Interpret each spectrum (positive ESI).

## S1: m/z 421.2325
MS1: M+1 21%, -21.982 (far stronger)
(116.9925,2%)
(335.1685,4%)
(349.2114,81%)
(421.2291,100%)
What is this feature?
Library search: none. Ranked ion formulas (unconfirmed): C18H39NaO7P+, score 0.70. The first would be C18H39O7P as [M+Na]+. Observed at 16.5 min. CE 32.

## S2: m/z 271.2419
(55.0546,26%) C4H7+
(57.0701,100%) C4H9+
(67.0546,23%) C5H7+
(69.0701,44%) C5H9+
(71.0858,59%) C5H11+
(81.0700,31%) C6H9+ (C14H22 lost)
(83.0857,49%) C6H11+ (C14H20 lost)
(85.1015,27%) C6H13+ (C14H18 lost)
(89.0594,16%)
(93.0703,22%) C7H9+ (C13H22 lost)
(95.0860,39%) C7H11+ (C13H20 lost)
(97.1013,37%) C7H13+ (C13H18 lost)
(103.0755,83%)
(107.0862,24%) C8H11+ (C12H20 lost)
(109.1016,24%) C8H13+ (C12H18 lost)
(117.0904,51%)
(121.1011,36%) C9H13+ (C11H18 lost)
(125.0970,16%)
(131.0864,24%) C10H11+ (C10H20 lost)
(131.1074,21%)
(133.1019,27%) C10H13+ (C10H18 lost)
(135.1175,36%) C10H15+ (C10H16 lost)
(145.1012,40%) C11H13+ (C9H18 lost)
(159.1180,27%)
(173.1318,49%) C13H17+ (C7H14 lost)
(175.1488,22%) C13H19+ (C7H12 lost)
(187.1508,24%)
(189.1657,25%)
Best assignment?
Tentative composition C20H31+. Estimated probability 0.85. The spectrum may be mixed. Observed at 16.2 min. CE 32.

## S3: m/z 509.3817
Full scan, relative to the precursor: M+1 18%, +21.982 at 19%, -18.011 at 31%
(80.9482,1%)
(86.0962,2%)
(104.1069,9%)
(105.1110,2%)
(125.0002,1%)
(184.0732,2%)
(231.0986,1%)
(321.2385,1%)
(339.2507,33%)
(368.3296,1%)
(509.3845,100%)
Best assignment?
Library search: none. No confident formula. Low-mass fragments fit 104.1069 C5H14NO+, 86.0962 C5H12N+. Possible markers: 104.1069 (choline). Observed at 16.4 min. CE 32.

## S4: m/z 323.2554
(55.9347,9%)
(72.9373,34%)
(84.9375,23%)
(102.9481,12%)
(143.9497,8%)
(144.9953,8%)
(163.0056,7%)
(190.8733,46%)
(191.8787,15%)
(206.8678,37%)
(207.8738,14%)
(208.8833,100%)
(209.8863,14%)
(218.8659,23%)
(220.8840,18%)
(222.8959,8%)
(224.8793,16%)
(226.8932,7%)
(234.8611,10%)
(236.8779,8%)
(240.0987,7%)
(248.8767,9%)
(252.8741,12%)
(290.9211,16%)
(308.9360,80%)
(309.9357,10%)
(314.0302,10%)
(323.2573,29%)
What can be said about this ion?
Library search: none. No confident formula. The spectrum may be mixed. Observed at 16.5 min. CE 32.

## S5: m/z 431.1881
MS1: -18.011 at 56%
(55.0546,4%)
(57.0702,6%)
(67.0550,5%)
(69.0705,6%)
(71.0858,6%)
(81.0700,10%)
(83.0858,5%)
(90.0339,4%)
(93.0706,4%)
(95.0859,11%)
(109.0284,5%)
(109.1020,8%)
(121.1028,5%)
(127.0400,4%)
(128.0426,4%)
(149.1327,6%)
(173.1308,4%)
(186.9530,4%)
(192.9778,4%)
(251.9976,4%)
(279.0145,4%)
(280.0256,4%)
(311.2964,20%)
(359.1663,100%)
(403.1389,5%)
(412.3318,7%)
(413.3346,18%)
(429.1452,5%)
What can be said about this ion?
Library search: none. No confident formula. Low-mass fragments fit 149.1327 C11H17+, 95.0859 C7H11+, 83.0858 C6H11+, 81.0700 C6H9+, 71.0858 C5H11+, 57.0702 C4H9+. Observed at 16.5 min. CE 32.

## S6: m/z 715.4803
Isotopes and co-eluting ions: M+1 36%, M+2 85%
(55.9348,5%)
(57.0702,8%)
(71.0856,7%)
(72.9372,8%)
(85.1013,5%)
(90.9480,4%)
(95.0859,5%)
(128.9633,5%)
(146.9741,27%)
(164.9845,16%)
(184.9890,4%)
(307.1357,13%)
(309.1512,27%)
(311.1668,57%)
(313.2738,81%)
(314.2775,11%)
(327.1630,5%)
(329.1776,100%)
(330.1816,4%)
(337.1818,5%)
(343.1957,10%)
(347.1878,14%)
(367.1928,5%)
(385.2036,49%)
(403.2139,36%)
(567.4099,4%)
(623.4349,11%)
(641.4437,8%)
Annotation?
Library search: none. No confident formula. Low-mass fragments fit 95.0859 C7H11+, 71.0856 C5H11+, 57.0702 C4H9+. Observed at 16.2 min. CE 32.

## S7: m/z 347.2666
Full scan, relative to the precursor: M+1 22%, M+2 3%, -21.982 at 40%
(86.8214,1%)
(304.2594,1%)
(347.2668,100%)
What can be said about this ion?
The ion is C19H36N2NaO2+. This ion alone may not settle the call. Observed at 16.4 min. CE 32.

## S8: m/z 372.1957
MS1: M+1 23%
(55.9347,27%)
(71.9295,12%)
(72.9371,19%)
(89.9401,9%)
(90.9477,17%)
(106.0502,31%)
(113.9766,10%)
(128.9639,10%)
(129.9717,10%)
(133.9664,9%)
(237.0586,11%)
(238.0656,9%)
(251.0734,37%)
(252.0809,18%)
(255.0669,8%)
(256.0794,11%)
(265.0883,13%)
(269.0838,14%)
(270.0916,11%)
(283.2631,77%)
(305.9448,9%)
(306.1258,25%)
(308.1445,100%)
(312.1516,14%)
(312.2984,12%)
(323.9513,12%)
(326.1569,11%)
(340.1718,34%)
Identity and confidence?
Likely iron adduct ion: FeC18H36O4+. Estimated probability 0.68. Observed at 16.1 min. CE 32.

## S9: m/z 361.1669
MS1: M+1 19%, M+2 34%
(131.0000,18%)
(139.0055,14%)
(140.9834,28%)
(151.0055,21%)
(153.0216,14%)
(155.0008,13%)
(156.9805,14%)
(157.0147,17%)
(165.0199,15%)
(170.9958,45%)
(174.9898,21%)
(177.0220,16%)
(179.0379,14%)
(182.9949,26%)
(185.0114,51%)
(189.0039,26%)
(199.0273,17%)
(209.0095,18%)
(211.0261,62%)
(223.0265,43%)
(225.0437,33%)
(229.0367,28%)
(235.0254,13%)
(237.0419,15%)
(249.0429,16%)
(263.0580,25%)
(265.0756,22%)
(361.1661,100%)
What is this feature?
Likely metal adduct ion. Estimated probability 0.87. Observed at 16.3 min. CE 32.

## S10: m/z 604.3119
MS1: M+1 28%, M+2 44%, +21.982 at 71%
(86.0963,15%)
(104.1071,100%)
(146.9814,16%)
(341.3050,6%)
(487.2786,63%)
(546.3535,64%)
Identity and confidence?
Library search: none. No confident formula. Low-mass fragments fit 104.1071 C5H14NO+, 86.0963 C5H12N+. Possible markers: 104.1071 (choline). Observed at 16.3 min. CE 32.

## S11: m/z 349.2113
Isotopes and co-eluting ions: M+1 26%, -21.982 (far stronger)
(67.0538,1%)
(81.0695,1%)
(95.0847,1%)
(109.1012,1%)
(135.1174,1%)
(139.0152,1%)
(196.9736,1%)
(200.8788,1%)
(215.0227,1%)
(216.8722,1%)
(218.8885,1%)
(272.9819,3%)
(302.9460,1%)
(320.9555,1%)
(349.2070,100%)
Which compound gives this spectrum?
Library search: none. No confident formula. Low-mass fragments fit 135.1174 C10H15+, 109.1012 C8H13+, 81.0695 C6H9+, 67.0538 C5H7+. Observed at 16.3 min. CE 32.

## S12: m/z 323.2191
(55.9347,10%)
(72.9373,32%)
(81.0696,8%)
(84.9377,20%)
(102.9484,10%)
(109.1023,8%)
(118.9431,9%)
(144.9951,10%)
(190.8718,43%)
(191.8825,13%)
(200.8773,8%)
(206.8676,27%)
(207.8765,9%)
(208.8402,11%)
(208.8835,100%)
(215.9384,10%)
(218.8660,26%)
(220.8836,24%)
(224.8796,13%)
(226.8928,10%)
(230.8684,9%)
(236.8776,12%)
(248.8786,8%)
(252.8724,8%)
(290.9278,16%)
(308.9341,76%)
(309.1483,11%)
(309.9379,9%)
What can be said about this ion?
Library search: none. No confident formula. Low-mass fragments fit 81.0696 C6H9+. The spectrum may be mixed. Observed at 16.2 min. CE 32.

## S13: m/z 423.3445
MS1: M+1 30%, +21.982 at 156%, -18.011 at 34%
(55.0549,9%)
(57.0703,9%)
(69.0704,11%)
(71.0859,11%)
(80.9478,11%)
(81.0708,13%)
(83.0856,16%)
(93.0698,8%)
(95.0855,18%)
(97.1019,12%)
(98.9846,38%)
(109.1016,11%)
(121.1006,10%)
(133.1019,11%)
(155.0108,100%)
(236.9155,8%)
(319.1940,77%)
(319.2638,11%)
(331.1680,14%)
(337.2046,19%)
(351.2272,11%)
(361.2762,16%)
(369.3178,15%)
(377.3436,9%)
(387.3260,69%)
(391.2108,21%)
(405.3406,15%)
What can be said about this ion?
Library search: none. No confident formula. Low-mass fragments fit 109.1016 C8H13+, 95.0855 C7H11+, 93.0698 C7H9+, 83.0856 C6H11+, 71.0859 C5H11+, 69.0704 C5H9+, 57.0703 C4H9+, 55.0549 C4H7+. Observed at 16.5 min. CE 32.

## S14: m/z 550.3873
(57.0703,15%) C4H9+
(58.0654,7%) C3H8N+
(71.0856,11%) C5H11+
(85.1012,7%) C6H13+
(86.0964,12%) C5H12N+
(104.1070,52%) C5H14NO+
(125.0000,6%) C2H6O4P+
(184.0734,72%) C5H15NO4P+
(296.3313,7%) C20H42N+
(298.3467,100%) C20H44N+
(532.3702,6%)
Which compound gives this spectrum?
Tentative composition C28H57NO7P+. Likely class: Glycerophospholipids. Estimated probability 0.73. The spectrum may be mixed. Observed at 16.4 min. CE 32.

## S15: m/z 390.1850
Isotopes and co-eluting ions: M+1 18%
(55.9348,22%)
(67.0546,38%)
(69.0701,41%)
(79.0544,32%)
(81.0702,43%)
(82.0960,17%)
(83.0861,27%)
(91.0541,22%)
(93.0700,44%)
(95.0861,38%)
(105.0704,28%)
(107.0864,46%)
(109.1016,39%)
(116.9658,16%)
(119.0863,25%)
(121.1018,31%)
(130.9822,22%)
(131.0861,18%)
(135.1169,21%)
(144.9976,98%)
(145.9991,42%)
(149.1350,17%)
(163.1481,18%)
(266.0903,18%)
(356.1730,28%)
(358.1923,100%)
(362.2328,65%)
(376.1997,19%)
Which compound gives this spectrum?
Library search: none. No confident formula. Low-mass fragments fit 163.1481 C12H19+, 135.1169 C10H15+, 131.0861 C10H11+, 121.1018 C9H13+, 109.1016 C8H13+, 105.0704 C8H9+, 95.0861 C7H11+, 93.0700 C7H9+, 91.0541 C7H7+, 83.0861 C6H11+, 81.0702 C6H9+, 79.0544 C6H7+, 69.0701 C5H9+, 67.0546 C5H7+. Possible markers: 91.0541 (benzyl or tropylium). Observed at 16.3 min. CE 32.

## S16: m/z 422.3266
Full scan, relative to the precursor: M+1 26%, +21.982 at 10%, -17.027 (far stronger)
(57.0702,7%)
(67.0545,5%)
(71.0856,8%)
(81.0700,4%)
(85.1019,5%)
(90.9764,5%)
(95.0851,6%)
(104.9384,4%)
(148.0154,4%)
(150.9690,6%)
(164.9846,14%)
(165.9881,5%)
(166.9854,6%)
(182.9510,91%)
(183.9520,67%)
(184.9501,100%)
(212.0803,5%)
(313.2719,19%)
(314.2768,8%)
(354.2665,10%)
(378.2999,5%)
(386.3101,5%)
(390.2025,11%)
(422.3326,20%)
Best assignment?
The ion is C25H44NO4+. This ion alone may not settle the call. Some main peaks are unassigned, so the spectrum may be mixed. Observed at 16.2 min. CE 32.

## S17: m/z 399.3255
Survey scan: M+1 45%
(81.0699,11%) C6H9+
(83.0856,5%) C6H11+
(93.0707,5%) C7H9+
(95.0857,17%) C7H11+
(97.1017,6%) C7H13+
(107.0860,10%) C8H11+
(109.1014,11%) C8H13+
(114.0559,6%)
(119.0864,7%) C9H11+
(121.1013,9%) C9H13+
(123.1174,5%) C9H15+
(133.1021,7%) C10H13+
(135.1168,17%) C10H15+
(147.1171,14%) C11H15+
(149.1327,10%) C11H17+
(161.1327,25%) C12H17+
(163.1496,6%)
(175.1488,11%) C13H19+
(189.1662,6%)
(201.1665,6%)
(203.1817,5%)
(215.1794,8%) C16H23+ (C11H20O2 lost)
(249.1876,5%)
(257.2276,8%) C19H29+ (C8H14O2 lost)
(263.1980,7%)
(317.2527,6%)
(367.1934,7%)
(399.3281,100%) precursor
Annotation?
Ion C27H43O2+, likely [M+H-2H2O]+ of C27H46O4; structure open. Estimated probability 0.74. Observed at 16.3 min. CE 32.
Possible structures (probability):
3beta,7beta-Dihydroxy-5beta-cholestan-26-oic acid, CC(CCCC(C)C1CCC2C3C(O)CC4CC(O)CCC4(C)C3CCC12C)C(=O)O as [M+H-2H2O]+ 21%
3-hydroxy-5-cholestenoic acid, CC(CCCC(C)C1CCC2C3CC=C4CC(O)CCC4(C)C3CCC12C)C(=O)O as [M+H-H2O]+ 20%
other 59%

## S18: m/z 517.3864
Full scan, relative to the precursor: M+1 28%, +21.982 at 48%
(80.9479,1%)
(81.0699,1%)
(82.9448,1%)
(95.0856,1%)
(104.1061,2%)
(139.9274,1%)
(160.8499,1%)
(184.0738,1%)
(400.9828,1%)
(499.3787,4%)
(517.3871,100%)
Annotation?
Tentative composition C30H54NaO5+. Observed at 16.4 min. CE 32.

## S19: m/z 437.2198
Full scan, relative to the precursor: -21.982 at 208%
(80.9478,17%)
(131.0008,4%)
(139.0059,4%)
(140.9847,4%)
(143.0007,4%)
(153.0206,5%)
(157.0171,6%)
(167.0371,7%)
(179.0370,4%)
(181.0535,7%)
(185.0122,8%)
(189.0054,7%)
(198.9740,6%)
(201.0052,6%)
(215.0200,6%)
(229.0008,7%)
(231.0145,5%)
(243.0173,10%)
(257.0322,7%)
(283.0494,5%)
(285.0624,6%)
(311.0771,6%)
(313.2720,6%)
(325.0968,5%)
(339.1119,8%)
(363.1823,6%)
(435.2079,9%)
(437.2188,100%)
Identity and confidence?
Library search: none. No confident formula. Observed at 16.2 min. CE 32.

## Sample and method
Organism: Homo sapiens
MS platform: Thermo Q Exactive HF-X Orbitrap
Run type: standard
Material: NIST SRM 1950 blood plasma
Run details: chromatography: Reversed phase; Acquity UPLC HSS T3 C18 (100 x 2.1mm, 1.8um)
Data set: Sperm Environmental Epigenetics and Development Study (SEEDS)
